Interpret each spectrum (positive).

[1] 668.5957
> 30 %: m/z 668.595 [precursor]
5–30 %: m/z 60.045 [C2H6NO+]; 649.627
≤ 5 %: m/z 55.055 [C4H7+]; 57.070 [C4H9+]; 58.017; 67.055 [C5H7+]; 69.070 [C5H9+]; 71.086 [C5H11+]; 74.061 [C3H8NO+]; 79.055 [C6H7+]; 81.070 [C6H9+]; 83.086 [C6H11+]; 85.102 [C6H13+]; 86.960; 95.086 [C7H11+]; 97.102 [C7H13+]; 210.036; 264.269 [C18H34N+]; 282.279 [C18H36NO+]; 283.282; 300.290 [C18H38NO2+]; 318.301 [C18H40NO3+]; 320.708; 648.623; 650.641
Assignment: Probably Cer 42:3;O2, C42H79NO3, as [M+Na]+. Another ion of the same compound would help confirm this. (p = 0.87). Elutes at 4.8 min.

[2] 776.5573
> 30 %: m/z 184.073 [C5H15NO4P+]
5–30 %: m/z 60.081 [C3H10N+]; 67.055 [C5H7+]; 79.055 [C6H7+]; 86.097 [C5H12N+]; 91.055 [C7H7+]; 125.000 [C2H6O4P+]; 185.077; 385.273
≤ 5 %: m/z 57.071; 69.070; 71.074; 81.070 [C6H9+]; 87.100; 93.070 [C7H9+]; 95.086; 98.984; 104.107; 105.070; 119.086; 120.966; 164.008; 386.277; 392.292
Assignment: Ion formula probably C45H79NO7P+. (p = 0.85). Elutes at 4.8 min.

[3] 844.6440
> 30 %: m/z 86.097 [C5H12N+]; 184.073
5–30 %: m/z 60.081 [C3H10N+]; 67.055 [C5H7+]; 81.070 [C6H9+]; 93.070 [C7H9+]; 95.086 [C7H11+]; 125.000; 185.077; 197.081 [C10H13O4+]
≤ 5 %: m/z 69.070 [C5H9+]; 71.074; 71.086; 79.055 [C6H7+]; 91.055; 98.984; 104.107; 105.070 [C8H9+]; 107.086 [C8H11+]; 109.101 [C8H13+]; 119.086; 121.101; 133.101; 135.117; 146.982 [C2H5NaO4P+]; 161.132; 785.544
Assignment: Ion formula probably C45H92NNaO9P+. Another ion of the same compound would help confirm this. (p = 0.51). Elutes at 4.9 min.

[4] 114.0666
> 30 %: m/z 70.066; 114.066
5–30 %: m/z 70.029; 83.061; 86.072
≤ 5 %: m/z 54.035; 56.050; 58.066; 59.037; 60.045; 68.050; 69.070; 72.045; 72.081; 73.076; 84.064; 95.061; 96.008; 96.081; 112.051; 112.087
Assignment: Ion formula C4H8N3O+; adduct and structure open. Elutes at 4.9 min.

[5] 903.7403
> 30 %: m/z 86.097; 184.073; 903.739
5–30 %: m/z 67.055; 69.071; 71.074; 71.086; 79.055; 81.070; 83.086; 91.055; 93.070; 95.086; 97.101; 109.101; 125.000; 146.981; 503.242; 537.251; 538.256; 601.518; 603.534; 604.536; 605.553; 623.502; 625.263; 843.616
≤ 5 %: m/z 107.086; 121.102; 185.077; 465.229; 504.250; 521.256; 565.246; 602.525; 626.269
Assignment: Small ions: 109.101 C8H13+, 97.101 C7H13+, 95.086 C7H11+, 93.070 C7H9+, 91.055 C7H7+, 86.097 C5H12N+, 83.086 C6H11+, 81.070 C6H9+, 79.055 C6H7+, 71.086 C5H11+, 69.071 C5H9+, 67.055 C5H7+. Formula: undetermined. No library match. Elutes at 4.9 min.

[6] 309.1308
> 30 %: m/z 309.130 [precursor]
≤ 5 %: m/z 67.055 [C5H7+]; 69.071 [C5H9+]; 70.066 [C4H8N+]; 81.070 [C6H9+]; 95.086 [C7H11+]; 109.101 [C8H13+]; 156.076
Assignment: Ion formula probably C11H21N2O8+. The call may need more than this one scan. (p = 0.57). Elutes at 4.9 min.
Chance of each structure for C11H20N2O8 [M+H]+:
0.26 NC(=O)CCC(NCC(=O)C(O)C(O)C(O)CO)C(=O)O
0.74 not listed

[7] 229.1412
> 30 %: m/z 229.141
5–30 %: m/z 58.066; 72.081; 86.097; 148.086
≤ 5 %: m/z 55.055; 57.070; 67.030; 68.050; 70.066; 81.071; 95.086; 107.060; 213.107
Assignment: Small ions: 107.060 C6H7N2+, 86.097 C5H12N+, 72.081 C4H10N+, 70.066 C4H8N+, 68.050 C4H6N+, 67.030 C3H3N2+, 58.066 C3H8N+, 57.070 C4H9+. Commonly read as 86.097 (leucine or isoleucine immonium), 70.066 (proline immonium), though other structures fit. Formula: undetermined. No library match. Elutes at 4.9 min.

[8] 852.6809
> 30 %: m/z 86.097 [C5H12N+]; 184.073 [C5H15NO4P+]
5–30 %: m/z 60.082 [C3H10N+]; 67.055 [C5H7+]; 71.073; 81.070 [C6H9+]; 95.086 [C7H11+]; 125.000 [C2H6O4P+]; 146.982
≤ 5 %: m/z 69.070 [C5H9+]; 71.086 [C5H11+]; 83.086; 85.102; 87.100; 93.070; 98.984; 109.101; 185.077; 410.202; 783.569; 833.594
Assignment: Tentatively the lipid PC O-42:4 (C50H94NO7P, [M+H]+). (p = 0.67). Elutes at 5.0 min.

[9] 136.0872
> 30 %: m/z 56.050 [C3H6N+ loss of C4H4N2]; 68.050 [C4H6N+ loss of C3H4N2]; 94.040 [C4H4N3+ loss of C3H6]; 95.061 [C5H7N2+ loss of C2H3N]; 96.069; 109.076 [C6H9N2+ loss of HCN]; 110.035; 119.035; 134.071; 136.086 [precursor]
5–30 %: m/z 54.035 [C3H4N+ loss of C4H6N2]; 67.030 [C3H3N2+ loss of C4H7N]; 69.045 [C3H5N2+ loss of C4H5N]; 70.066 [C4H8N+ loss of C3H2N2]; 79.055 [C6H7+ loss of CH3N3]; 80.050 [C5H6N+ loss of C2H4N2]; 81.045 [C4H5N2+ loss of C3H5N]; 82.065 [C5H8N+ loss of C2H2N2]; 91.055; 93.045 [C5H5N2+ loss of C2H5N]; 93.070; 94.053 [C5H6N2+•]; 94.066 [C6H8N+ loss of CH2N2]; 96.056 [C4H6N3+ loss of C3H4]; 97.076 [C5H9N2+ loss of C2HN]; 107.061 [C6H7N2+ loss of CH3N]; 108.056 [C5H6N3+ loss of C2H4]; 108.081; 110.060; 110.071 [C5H8N3+ loss of C2H2]; 118.065
≤ 5 %: m/z 55.030 [C2H3N2+ loss of C5H7N]; 67.055 [C5H7+ loss of C2H3N3]; 109.011; 119.060 [C7H7N2+ loss of NH3]; 134.096
Assignment: Ion formula C7H10N3+; adduct and structure open. (p = 0.95). Elutes at 5.0 min.

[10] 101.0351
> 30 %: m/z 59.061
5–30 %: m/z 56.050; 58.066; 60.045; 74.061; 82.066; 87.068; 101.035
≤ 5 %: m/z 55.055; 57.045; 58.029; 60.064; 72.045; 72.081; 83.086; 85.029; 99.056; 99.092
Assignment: C3H5N2O2+; most likely C3H4N2O2 as [M+H]+. No structure assigned. Some main peaks are unassigned, so the spectrum may be mixed. Elutes at 5.0 min.

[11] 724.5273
> 30 %: m/z 67.055 [C5H7+]; 69.071 [C5H9+]; 79.055 [C6H7+]; 81.070 [C6H9+]; 91.055 [C7H7+]; 93.070 [C7H9+]; 95.086 [C7H11+]; 184.073; 361.273; 364.260
5–30 %: m/z 55.055 [C4H7+]; 57.034 [C3H5O+]; 57.071 [C4H9+]; 60.081 [C3H10N+]; 71.086 [C5H11+]; 83.086 [C6H11+]; 86.097 [C5H12N+]; 97.065 [C6H9O+]; 105.070 [C8H9+]; 107.086 [C8H11+]; 109.101 [C8H13+]; 117.070 [C9H9+]; 119.086 [C9H11+]; 120.966; 121.101 [C9H13+]; 125.000; 131.086 [C10H11+]; 133.101 [C10H13+]; 135.117 [C10H15+]; 146.982 [C2H5NaO4P+]; 164.008 [C2H8NNaO4P+]; 185.077; 266.284 [C18H36N+]; 362.277; 363.288 [C21H40NaO3+]; 685.434
Assignment: Probably PE O-34:2, C39H76NO7P, as [M+Na]+. Another ion of the same compound would help confirm this. (p = 0.84). Elutes at 5.0 min.

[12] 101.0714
> 30 %: m/z 59.061 [C2H7N2+ loss of C2H2O]
5–30 %: m/z 56.050 [C3H6N+ loss of CH3NO]; 58.066 [C3H8N+ loss of HNCO]; 60.045 [C2H6NO+ loss of C2H3N]; 74.061 [C3H8NO+ loss of HCN]; 82.066; 87.068; 99.056; 101.071 [precursor]
≤ 5 %: m/z 55.055; 57.045; 58.029; 58.053; 60.064; 72.045; 72.069; 72.081; 83.086; 85.029; 99.092
Assignment: C4H9N2O+; most likely C4H8N2O as [M+H]+. No structure assigned. (p = 0.82). Elutes at 5.0 min.

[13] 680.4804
> 30 %: m/z 57.071 [C4H9+]; 327.077 [C18H16O4P+]; 383.140 [C22H24O4P+]; 439.203 [C26H32O4P+]; 495.265 [C30H40O4P+ loss of C12H27N]; 607.391 [C38H56O4P+ loss of C4H11N]; 663.452 [C42H64O4P+ loss of NH3]
5–30 %: m/z 55.055 [C4H7+]; 60.045; 67.055 [C5H7+]; 69.070 [C5H9+]; 81.070 [C6H9+]; 91.055 [C7H7+]; 95.086 [C7H11+]; 147.117 [C11H15+]; 184.073 [C5H15NO4P+]; 251.046; 328.081; 384.143; 440.206; 496.268; 551.328 [C34H48O4P+ loss of C8H19N]; 552.332; 608.394; 664.455
≤ 5 %: m/z 71.086; 83.086; 93.070 [C7H9+]; 105.070 [C8H9+]; 109.102; 146.982; 264.269; 282.279; 609.395; 662.657; 665.454
Assignment: [M+NH4]+ of C42H63O4P, probably Tris(2,4-di-tert-butylphenyl)phosphate, CC(C)(C)c1ccc(OP(=O)(Oc2ccc(C(C)(C)C)cc2C(C)(C)C)Oc2ccc(C(C)(C)C)cc2C(C)(C)C)c(C(C)(C)C)c1. Likely class: Organic phosphoric acids and derivatives. (p = 0.72). Elutes at 5.0 min.
Chance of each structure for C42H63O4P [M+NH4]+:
0.72 Tris(2,4-di-tert-butylphenyl)phosphate, CC(C)(C)c1ccc(OP(=O)(Oc2ccc(C(C)(C)C)cc2C(C)(C)C)Oc2ccc(C(C)(C)C)cc2C(C)(C)C)c(C(C)(C)C)c1
0.28 not listed

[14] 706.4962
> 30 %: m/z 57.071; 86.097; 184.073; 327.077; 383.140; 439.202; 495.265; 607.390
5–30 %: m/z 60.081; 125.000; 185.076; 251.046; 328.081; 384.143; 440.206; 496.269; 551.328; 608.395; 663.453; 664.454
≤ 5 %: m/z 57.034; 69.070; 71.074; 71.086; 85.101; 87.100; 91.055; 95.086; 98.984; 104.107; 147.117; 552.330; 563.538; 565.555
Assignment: Small ions: 86.097 C5H12N+, 60.081 C3H10N+, 57.071 C4H9+. Formula: undetermined. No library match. Elutes at 5.0 min.

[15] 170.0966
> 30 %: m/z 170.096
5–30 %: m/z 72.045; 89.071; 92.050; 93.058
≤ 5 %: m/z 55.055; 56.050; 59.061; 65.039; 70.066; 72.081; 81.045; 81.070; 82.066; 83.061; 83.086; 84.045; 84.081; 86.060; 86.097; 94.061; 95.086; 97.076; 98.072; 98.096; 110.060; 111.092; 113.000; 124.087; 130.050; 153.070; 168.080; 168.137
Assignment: Ion formula C12H12N+; adduct and structure open. Elutes at 5.0 min.

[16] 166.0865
> 30 %: m/z 120.081 [C8H10N+ phenylalanine immonium]
5–30 %: m/z 83.061; 103.055 [C8H7+ loss of CH5NO2]; 121.084; 124.087; 125.082; 148.087
≤ 5 %: m/z 79.055; 83.024; 93.070; 107.049; 107.061; 122.071; 123.092; 124.051; 131.049; 166.086 [precursor]
Assignment: [M+H]+ of C9H11NO2, probably Phenylalanine, NC(Cc1ccccc1)C(=O)O. Likely class: Carboxylic acids and derivatives. (p = 0.88). Elutes at 5.0 min.
Chance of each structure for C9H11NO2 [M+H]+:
0.88 Phenylalanine, NC(Cc1ccccc1)C(=O)O
0.12 not listed

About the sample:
Organism: Mus musculus
Mass spectrometer: Q Exactive Plus
This injection: material: large intestine tissue; intestine segment position: B; health: acute Chagas disease (T. cruzi infected); treatment: benznidazole; time: 10 days of treatment
Study: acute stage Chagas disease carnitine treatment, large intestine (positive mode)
